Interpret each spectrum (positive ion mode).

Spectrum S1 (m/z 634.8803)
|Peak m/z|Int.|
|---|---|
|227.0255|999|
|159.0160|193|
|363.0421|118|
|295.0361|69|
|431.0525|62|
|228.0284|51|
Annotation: Reads as inorganic or metal-containing ion. This scan alone may not settle the call. tR 772 s.

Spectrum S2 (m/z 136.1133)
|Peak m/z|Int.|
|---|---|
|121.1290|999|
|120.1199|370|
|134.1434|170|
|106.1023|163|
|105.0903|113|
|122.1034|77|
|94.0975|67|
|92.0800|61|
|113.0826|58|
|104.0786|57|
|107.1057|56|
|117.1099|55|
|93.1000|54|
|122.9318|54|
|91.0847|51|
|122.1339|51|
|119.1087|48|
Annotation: Ion formula probably C9H14N+. This scan alone may not settle the call. Some main peaks are unassigned, so the spectrum may be mixed. tR 748 s.

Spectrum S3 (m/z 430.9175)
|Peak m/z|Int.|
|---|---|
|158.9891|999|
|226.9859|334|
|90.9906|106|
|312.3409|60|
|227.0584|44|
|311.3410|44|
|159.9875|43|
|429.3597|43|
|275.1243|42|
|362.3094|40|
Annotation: Reads as inorganic or metal-containing ion. This scan alone may not settle the call. tR 759 s.

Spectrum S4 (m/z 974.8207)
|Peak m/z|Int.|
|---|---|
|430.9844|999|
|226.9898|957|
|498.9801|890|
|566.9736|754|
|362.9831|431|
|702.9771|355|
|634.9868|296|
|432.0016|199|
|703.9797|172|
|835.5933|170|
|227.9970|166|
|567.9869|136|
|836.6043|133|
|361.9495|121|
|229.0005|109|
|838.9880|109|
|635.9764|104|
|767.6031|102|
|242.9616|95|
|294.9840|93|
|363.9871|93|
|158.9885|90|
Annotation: Ion formula probably C63H108NO6+. This scan alone may not settle the call. Some main peaks are unassigned, so the spectrum may be mixed. tR 742 s.

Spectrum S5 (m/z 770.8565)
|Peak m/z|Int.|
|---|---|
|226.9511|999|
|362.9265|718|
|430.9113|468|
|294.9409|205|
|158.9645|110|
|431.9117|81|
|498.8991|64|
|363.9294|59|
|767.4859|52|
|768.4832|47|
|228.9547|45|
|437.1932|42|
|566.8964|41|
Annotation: Reads as salt cluster ion (C11H7O18F6Na10+). tR 752 s.

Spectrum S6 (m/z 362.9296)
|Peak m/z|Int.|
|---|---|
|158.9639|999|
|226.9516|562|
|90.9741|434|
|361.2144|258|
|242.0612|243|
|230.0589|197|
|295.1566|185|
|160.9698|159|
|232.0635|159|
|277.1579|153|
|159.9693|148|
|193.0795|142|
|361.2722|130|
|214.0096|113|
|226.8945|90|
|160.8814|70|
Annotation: Reads as inorganic or metal-containing ion. tR 753 s.

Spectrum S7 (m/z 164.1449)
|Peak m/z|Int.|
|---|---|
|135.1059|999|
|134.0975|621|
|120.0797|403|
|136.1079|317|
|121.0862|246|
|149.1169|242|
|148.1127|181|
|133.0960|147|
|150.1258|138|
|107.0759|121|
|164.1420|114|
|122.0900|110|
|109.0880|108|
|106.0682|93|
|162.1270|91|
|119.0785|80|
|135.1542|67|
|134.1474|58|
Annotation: Ion formula probably C11H18N+. This scan alone may not settle the call. Some main peaks are unassigned, so the spectrum may be mixed. tR 758 s.

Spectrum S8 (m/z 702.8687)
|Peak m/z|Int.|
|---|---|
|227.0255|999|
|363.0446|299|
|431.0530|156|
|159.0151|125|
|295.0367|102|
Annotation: Reads as salt cluster ion (C10H6O16F6Na9+). This scan alone may not settle the call. tR 749 s.

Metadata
Study organism: Scleractinia
Mass spectrometer: maXis
Preparation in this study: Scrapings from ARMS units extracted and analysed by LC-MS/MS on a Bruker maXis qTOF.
Material: ARMS unit scrapings
Setting: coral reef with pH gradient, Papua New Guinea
Method: maXis qTOF LC-MS
Title: Papua New Guinea pH gradient ARMS
Keywords: marine, coral, ARMS
Accession: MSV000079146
